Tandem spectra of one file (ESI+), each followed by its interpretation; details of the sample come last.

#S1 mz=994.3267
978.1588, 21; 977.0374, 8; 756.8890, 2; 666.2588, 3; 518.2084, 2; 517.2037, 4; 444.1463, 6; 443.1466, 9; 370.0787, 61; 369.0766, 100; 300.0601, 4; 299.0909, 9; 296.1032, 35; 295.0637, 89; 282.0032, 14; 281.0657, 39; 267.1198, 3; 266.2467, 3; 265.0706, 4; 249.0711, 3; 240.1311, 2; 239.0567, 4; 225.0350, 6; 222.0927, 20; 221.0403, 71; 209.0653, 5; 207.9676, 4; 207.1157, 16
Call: Likely siloxane background ion. A better scan would help confirm this. Eluted at 25.4 min.

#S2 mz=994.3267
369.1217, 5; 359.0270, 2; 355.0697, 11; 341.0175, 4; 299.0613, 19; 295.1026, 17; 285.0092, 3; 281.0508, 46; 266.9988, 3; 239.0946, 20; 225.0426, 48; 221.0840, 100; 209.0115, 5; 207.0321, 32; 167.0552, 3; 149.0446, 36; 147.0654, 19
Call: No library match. Formula: undetermined. By mass alone: 149.0446 C5H9O5+, 147.0654 C6H11O4+. Eluted at 25.4 min.

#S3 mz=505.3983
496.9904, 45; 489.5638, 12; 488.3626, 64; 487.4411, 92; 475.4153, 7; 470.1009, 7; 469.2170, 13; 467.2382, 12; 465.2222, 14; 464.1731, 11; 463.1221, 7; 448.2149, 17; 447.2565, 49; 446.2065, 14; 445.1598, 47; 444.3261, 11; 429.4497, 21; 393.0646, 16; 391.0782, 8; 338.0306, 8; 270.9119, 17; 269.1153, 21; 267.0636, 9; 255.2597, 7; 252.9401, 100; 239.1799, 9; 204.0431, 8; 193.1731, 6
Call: Ion formula probably C30H53N2O4+. A better scan would help confirm this. Much of the strong signal is not assigned to this ion. Eluted at 25.7 min.

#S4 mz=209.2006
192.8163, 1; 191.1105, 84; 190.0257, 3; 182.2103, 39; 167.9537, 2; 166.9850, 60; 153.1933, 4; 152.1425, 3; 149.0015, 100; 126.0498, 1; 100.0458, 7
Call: Composition C13H25N2+; not identified further. A better scan would help confirm this. Much of the strong signal is not assigned to this ion. Eluted at 25.8 min.

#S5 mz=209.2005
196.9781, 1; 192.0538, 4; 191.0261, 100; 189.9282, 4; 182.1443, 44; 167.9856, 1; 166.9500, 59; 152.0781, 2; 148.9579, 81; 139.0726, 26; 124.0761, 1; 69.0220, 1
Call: Composition C13H25N2+; not identified further. A better scan would help confirm this. Much of the strong signal is not assigned to this ion. Eluted at 25.9 min.

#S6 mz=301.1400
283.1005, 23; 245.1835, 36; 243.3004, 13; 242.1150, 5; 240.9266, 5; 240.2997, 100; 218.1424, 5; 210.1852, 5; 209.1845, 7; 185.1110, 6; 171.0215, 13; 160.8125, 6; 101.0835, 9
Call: Ion formula probably C16H22NaO4+. A better scan would help confirm this. Eluted at 26.2 min.

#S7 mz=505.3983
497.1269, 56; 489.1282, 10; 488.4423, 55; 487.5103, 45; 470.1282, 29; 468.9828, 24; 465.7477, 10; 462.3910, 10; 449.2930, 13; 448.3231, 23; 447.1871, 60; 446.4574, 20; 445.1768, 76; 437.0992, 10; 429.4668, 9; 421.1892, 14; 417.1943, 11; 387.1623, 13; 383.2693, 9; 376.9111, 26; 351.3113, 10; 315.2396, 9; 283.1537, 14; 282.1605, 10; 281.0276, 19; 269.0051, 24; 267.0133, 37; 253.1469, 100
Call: Likely siloxane background ion. A better scan would help confirm this. Eluted at 26.2 min.

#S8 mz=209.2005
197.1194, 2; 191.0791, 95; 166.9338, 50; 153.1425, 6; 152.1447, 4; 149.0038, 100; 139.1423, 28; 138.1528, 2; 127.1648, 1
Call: Composition C13H25N2+; not identified further. A better scan would help confirm this. Much of the strong signal is not assigned to this ion. Eluted at 26.2 min.

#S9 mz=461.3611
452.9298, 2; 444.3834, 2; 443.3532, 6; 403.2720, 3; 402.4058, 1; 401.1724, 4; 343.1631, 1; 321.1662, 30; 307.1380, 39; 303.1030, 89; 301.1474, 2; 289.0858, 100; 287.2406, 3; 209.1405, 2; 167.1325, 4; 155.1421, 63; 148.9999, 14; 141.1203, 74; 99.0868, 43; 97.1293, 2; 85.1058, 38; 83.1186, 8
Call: Ion formula probably C29H49O4+. A better scan would help confirm this. Much of the strong signal is not assigned to this ion. Eluted at 26.2 min.

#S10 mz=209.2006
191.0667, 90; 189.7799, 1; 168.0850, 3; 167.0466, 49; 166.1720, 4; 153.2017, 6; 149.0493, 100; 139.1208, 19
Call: Composition C13H25N2+; not identified further. A better scan would help confirm this. Much of the strong signal is not assigned to this ion. Eluted at 26.5 min.

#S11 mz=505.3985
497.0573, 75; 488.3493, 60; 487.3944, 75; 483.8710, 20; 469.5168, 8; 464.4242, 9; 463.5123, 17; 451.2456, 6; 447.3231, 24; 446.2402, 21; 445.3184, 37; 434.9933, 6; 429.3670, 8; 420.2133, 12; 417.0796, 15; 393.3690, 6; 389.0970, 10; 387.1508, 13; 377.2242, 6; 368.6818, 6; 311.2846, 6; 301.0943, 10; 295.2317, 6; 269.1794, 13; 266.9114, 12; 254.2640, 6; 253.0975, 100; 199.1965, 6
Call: Ion formula probably C30H53N2O4+. Eluted at 26.5 min.

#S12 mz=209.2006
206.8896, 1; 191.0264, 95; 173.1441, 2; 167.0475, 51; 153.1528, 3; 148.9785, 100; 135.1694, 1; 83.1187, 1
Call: Composition C13H25N2+; not identified further. A better scan would help confirm this. Much of the strong signal is not assigned to this ion. Eluted at 26.6 min.

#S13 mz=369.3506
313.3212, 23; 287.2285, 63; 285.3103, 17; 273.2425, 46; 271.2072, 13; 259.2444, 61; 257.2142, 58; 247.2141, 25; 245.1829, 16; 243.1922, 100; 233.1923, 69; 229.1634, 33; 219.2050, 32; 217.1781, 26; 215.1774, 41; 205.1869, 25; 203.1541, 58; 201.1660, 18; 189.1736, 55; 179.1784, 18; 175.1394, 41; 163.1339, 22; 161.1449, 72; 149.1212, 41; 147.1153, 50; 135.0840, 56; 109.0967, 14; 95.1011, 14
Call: Composition C27H45+; not identified further. A better scan would help confirm this. Much of the strong signal is not assigned to this ion. Eluted at 26.6 min.

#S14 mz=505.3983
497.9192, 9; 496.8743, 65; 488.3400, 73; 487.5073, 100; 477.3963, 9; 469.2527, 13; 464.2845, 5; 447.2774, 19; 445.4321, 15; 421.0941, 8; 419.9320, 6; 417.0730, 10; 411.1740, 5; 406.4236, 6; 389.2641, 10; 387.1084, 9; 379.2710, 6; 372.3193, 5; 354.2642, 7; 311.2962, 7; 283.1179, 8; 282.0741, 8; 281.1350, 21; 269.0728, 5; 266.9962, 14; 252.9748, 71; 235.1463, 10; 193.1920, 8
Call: Ion formula probably C30H53N2O4+. A better scan would help confirm this. Much of the strong signal is not assigned to this ion. Eluted at 26.7 min.

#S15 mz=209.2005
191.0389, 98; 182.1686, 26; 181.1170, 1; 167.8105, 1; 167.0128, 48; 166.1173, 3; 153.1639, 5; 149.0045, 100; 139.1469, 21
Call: Composition C13H25N2+; not identified further. A better scan would help confirm this. Much of the strong signal is not assigned to this ion. Eluted at 26.8 min.

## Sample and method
Instrument: LTQ Velos ETD
This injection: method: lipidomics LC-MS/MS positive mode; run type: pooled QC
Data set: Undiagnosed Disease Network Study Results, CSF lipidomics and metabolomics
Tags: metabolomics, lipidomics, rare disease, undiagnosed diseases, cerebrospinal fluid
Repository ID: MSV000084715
